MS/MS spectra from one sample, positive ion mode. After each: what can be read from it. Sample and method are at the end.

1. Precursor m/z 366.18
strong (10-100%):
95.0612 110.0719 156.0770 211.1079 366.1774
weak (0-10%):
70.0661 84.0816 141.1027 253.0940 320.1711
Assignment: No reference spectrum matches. No formula scored well. Small ions: 95.0612 C5H7N2+, 84.0816 C5H10N+, 70.0661 C4H8N+. RT = 308 s

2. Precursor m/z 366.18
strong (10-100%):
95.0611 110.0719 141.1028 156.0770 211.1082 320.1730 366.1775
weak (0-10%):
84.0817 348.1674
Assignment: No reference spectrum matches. No formula scored well. Small ions: 95.0611 C5H7N2+, 84.0817 C5H10N+. RT = 307 s

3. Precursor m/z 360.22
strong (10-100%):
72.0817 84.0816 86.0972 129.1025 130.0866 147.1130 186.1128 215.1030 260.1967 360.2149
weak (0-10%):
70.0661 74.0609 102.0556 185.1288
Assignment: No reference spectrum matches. No formula scored well. Small ions: 86.0972 C5H12N+, 84.0816 C5H10N+, 74.0609 C3H8NO+, 72.0817 C4H10N+. Often a marker: 86.0972 (leucine or isoleucine immonium), 84.0816 (lysine or pipecolate immonium); isomers are possible. RT = 307 s

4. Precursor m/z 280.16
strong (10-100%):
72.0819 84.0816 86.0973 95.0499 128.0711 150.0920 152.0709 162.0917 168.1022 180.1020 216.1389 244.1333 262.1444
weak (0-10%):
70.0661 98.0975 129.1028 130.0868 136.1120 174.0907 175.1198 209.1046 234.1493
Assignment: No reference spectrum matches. No formula scored well. Small ions: 86.0973 C5H12N+, 84.0816 C5H10N+, 72.0819 C4H10N+, 70.0661 C4H8N+. Often a marker: 86.0973 (leucine or isoleucine immonium), 84.0816 (lysine or pipecolate immonium); isomers are possible. RT = 306 s

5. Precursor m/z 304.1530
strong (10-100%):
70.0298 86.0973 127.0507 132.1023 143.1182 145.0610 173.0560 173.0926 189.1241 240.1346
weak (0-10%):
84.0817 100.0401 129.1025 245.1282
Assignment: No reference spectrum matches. No formula scored well. Small ions: 100.0401 C4H6NO2+, 86.0973 C5H12N+, 84.0817 C5H10N+, 70.0298 C3H4NO+. Often a marker: 86.0973 (leucine or isoleucine immonium); isomers are possible. RT = 307 s

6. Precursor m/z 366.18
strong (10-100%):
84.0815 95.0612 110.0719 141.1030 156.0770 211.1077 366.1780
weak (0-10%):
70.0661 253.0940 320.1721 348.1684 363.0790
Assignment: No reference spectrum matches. No formula scored well. Small ions: 95.0612 C5H7N2+, 84.0815 C5H10N+, 70.0661 C4H8N+. Often a marker: 84.0815 (lysine or pipecolate immonium); isomers are possible. RT = 310 s

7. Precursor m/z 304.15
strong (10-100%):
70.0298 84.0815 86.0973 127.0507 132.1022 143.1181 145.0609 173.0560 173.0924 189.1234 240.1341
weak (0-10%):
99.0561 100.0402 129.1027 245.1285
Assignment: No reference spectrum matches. No formula scored well. Small ions: 100.0402 C4H6NO2+, 99.0561 C4H7N2O+, 86.0973 C5H12N+, 84.0815 C5H10N+, 70.0298 C3H4NO+. Often a marker: 86.0973 (leucine or isoleucine immonium); isomers are possible. RT = 308 s

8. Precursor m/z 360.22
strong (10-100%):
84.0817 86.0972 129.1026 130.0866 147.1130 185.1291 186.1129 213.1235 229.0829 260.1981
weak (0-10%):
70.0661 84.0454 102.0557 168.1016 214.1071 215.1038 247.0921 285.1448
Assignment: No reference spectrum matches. No formula scored well. Small ions: 86.0972 C5H12N+, 84.0817 C5H10N+, 84.0454 C4H6NO+, 70.0661 C4H8N+. Often a marker: 86.0972 (leucine or isoleucine immonium), 84.0817 (lysine or pipecolate immonium); isomers are possible. RT = 309 s

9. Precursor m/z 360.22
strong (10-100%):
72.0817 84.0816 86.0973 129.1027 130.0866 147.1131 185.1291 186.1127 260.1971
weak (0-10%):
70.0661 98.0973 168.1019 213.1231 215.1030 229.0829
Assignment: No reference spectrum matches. No formula scored well. Small ions: 98.0973 C6H12N+, 86.0973 C5H12N+, 84.0816 C5H10N+, 72.0817 C4H10N+, 70.0661 C4H8N+. Often a marker: 86.0973 (leucine or isoleucine immonium), 84.0816 (lysine or pipecolate immonium); isomers are possible. RT = 308 s

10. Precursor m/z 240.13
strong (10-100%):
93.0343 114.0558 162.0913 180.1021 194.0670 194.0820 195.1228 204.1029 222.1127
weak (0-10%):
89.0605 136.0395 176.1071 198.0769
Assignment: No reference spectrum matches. No formula scored well. Small ions: 114.0558 C5H8NO2+, 89.0605 C4H9O2+. RT = 310 s

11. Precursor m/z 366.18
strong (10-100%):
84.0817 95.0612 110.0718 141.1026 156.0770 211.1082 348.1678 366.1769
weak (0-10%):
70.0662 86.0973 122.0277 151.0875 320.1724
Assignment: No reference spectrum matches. No formula scored well. Small ions: 95.0612 C5H7N2+, 86.0973 C5H12N+, 84.0817 C5H10N+, 70.0662 C4H8N+. RT = 304 s

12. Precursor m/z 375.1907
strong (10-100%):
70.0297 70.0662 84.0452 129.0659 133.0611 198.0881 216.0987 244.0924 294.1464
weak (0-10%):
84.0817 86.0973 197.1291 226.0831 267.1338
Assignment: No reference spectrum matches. No formula scored well. Small ions: 86.0973 C5H12N+, 84.0452 C4H6NO+, 70.0662 C4H8N+, 70.0297 C3H4NO+. Often a marker: 84.0452 (glutamate or glutamine fragment); isomers are possible. RT = 304 s

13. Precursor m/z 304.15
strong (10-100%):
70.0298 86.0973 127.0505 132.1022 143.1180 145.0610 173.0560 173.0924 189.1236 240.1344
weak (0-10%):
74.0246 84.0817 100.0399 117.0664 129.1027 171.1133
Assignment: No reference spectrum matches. No formula scored well. Small ions: 86.0973 C5H12N+, 84.0817 C5H10N+, 70.0298 C3H4NO+. Often a marker: 86.0973 (leucine or isoleucine immonium); isomers are possible. RT = 309 s

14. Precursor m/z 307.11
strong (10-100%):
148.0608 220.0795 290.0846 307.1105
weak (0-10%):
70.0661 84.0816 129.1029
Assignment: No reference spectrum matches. No formula scored well. Small ions: 84.0816 C5H10N+. RT = 304 s

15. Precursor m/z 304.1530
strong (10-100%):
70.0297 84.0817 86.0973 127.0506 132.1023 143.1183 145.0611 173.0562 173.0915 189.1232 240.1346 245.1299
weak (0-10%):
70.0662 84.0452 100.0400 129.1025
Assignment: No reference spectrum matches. No formula scored well. Small ions: 86.0973 C5H12N+, 84.0817 C5H10N+, 84.0452 C4H6NO+, 70.0297 C3H4NO+. Often a marker: 86.0973 (leucine or isoleucine immonium); isomers are possible. RT = 305 s

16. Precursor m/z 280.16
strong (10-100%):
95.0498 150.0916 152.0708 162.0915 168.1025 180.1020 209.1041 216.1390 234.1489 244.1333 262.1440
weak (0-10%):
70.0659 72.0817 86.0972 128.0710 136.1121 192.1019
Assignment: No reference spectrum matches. No formula scored well. Small ions: 86.0972 C5H12N+, 72.0817 C4H10N+, 70.0659 C4H8N+. RT = 305 s

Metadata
Organism: Streptomyces coelicolor
Acquired on: Diones UltiMate 3000
Preparation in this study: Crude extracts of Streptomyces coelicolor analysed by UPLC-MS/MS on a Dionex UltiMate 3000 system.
Study: Streptomyces data August 2019
Tags: Streptomyces
Repository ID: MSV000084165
